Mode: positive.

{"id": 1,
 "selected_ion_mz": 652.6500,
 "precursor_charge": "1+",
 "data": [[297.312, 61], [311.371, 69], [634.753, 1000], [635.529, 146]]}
Best ion formula, uncertain: C42H84NO3+. The selected precursor is its M+2 isotope peak. Retention 1524 s.

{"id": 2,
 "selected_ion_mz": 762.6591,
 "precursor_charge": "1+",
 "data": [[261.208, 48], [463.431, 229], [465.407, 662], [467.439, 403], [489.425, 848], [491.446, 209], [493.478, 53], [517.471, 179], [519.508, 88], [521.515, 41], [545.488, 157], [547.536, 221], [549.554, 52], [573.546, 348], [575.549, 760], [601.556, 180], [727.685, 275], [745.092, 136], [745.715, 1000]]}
Composition C47H88NO6+; not identified further. A better scan would help confirm this. Retention 1538 s.

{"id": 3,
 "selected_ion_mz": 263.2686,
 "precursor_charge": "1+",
 "data": [[132.138, 1000, "C7H18NO+"]]}
Best ion formula, uncertain: C14H35N2O2+. Confidence 0.74. Retention 1526 s.

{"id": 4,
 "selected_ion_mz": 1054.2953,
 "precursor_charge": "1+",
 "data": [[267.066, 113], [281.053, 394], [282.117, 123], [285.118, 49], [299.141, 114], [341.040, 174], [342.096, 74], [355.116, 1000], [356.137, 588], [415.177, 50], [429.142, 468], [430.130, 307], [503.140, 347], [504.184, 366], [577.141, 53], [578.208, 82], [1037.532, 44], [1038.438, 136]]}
Reads as siloxane background ion. A better scan would help confirm this. Confidence 0.93. Retention 1508 s.

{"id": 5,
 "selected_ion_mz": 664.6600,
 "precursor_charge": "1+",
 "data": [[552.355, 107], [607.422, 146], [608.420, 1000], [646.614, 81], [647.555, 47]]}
Best ion formula, uncertain: C43H86NO3+. A better scan would help confirm this. Much of the strong signal is not assigned to this ion. Retention 1547 s.

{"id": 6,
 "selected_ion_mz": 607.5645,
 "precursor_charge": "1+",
 "data": [[95.085, 302, "C7H11+"], [96.088, 15], [97.101, 157, "C7H13+"], [109.101, 233, "C8H13+"], [111.117, 98, "C8H15+"], [123.117, 151, "C9H15+"], [125.132, 23, "C9H17+"], [137.132, 77, "C10H17+"], [151.148, 37, "C11H19+"], [165.164, 17, "C12H21+"], [179.180, 12, "C13H23+"], [249.258, 45, "C18H33+"], [267.268, 156, "C18H35O+"], [268.272, 19], [495.266, 29], [607.565, 1000, "C39H75O4+ precursor"]]}
Composition C39H75O4+; not identified further. Confidence 1.00. Retention 1503 s.

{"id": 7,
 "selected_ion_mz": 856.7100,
 "data": [[184.052, 1000], [573.537, 44, "C35H74O3P+"], [594.593, 46], [599.559, 340], [600.508, 168, "C35H71NO4P+"], [601.630, 43], [796.730, 74], [797.652, 48], [837.879, 113], [838.853, 207], [839.804, 93]]}
Tentatively the lipid PC O-42:2 (C50H98NO7P, [M+H]+). A better scan would help confirm this. Confidence 0.65. Retention 1506 s.

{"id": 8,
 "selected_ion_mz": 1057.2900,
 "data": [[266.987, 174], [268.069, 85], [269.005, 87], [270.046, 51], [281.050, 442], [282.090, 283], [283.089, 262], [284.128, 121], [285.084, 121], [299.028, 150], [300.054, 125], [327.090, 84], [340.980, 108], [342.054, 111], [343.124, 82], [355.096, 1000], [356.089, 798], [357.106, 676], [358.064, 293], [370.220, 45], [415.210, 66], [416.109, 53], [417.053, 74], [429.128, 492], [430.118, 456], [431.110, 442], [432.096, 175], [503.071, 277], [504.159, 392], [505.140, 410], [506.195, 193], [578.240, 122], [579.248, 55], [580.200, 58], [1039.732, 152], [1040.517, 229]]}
Reads as siloxane background ion. A better scan would help confirm this. Confidence 0.93. Retention 1508 s.

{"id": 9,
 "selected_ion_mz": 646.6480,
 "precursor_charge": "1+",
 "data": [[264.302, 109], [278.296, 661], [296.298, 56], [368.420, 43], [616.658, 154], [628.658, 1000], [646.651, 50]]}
Best ion formula, uncertain: C43H84NO2+. A better scan would help confirm this. Much of the strong signal is not assigned to this ion. Retention 1534 s.

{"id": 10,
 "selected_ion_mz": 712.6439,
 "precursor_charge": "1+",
 "data": [[439.427, 995], [467.444, 1000, "C30H59O3+"], [495.476, 920, "C32H63O3+"], [523.523, 635], [694.732, 94]]}
Ion C43H86NO6+, likely [M+NH4]+ of C43H82O6; structure open. A better scan would help confirm this. Confidence 0.90. Retention 1559 s.

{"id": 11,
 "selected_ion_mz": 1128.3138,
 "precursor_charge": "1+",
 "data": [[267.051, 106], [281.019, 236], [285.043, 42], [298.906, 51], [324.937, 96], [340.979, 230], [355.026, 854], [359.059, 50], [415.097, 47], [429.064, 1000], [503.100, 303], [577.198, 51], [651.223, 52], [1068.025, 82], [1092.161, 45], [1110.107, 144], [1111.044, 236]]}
Reads as siloxane background ion. A better scan would help confirm this. Confidence 0.93. Retention 1542 s.

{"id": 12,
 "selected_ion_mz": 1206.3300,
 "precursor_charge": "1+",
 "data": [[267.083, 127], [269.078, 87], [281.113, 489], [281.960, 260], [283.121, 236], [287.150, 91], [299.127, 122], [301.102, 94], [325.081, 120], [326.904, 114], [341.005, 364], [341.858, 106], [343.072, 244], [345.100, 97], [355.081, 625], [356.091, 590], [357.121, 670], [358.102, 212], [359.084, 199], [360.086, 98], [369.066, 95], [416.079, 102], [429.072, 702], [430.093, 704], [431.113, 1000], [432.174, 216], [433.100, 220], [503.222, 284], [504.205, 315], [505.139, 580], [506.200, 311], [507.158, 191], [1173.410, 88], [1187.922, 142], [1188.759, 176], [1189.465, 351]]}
Reads as siloxane background ion. A better scan would help confirm this. Confidence 0.93. Retention 1554 s.

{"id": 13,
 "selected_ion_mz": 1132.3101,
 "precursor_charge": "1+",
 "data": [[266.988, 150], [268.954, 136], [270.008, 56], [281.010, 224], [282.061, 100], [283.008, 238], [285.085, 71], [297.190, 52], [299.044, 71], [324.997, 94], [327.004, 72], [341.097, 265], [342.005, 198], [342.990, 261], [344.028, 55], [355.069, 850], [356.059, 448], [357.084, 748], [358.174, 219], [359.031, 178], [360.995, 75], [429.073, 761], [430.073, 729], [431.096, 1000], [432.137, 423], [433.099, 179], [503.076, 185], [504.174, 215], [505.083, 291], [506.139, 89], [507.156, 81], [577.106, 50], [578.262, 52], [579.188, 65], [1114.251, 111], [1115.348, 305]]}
Reads as siloxane background ion. A better scan would help confirm this. Confidence 0.93. Retention 1532 s.

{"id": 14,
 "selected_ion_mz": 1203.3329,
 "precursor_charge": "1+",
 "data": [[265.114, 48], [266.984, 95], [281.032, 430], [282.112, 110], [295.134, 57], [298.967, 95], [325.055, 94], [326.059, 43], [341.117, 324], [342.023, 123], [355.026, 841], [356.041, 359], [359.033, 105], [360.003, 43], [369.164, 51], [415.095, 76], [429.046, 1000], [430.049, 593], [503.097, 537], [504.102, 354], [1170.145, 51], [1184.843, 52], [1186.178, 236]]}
Reads as siloxane background ion. A better scan would help confirm this. Confidence 0.93. Retention 1551 s.

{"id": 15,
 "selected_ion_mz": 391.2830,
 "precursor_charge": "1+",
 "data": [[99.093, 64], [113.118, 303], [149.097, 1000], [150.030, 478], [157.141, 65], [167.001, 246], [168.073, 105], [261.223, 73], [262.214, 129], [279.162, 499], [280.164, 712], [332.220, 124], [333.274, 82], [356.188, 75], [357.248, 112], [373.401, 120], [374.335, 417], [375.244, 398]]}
Ion C24H39O4+, likely [M+H]+ of C24H38O4; structure open. Retention 1507 s.

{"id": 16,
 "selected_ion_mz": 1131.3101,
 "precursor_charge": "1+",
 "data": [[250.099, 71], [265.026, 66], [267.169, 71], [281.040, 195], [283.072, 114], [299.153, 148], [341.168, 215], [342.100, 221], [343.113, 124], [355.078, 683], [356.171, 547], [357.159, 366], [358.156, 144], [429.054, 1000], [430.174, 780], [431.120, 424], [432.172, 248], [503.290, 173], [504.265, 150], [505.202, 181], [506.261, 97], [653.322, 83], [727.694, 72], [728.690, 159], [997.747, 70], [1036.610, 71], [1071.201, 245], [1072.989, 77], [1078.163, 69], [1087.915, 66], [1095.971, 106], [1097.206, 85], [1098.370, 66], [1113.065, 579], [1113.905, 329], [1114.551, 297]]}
Reads as siloxane background ion. A better scan would help confirm this. Confidence 0.93. Retention 1542 s.

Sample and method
Acquired on: LTQ Velos ETD
Sample: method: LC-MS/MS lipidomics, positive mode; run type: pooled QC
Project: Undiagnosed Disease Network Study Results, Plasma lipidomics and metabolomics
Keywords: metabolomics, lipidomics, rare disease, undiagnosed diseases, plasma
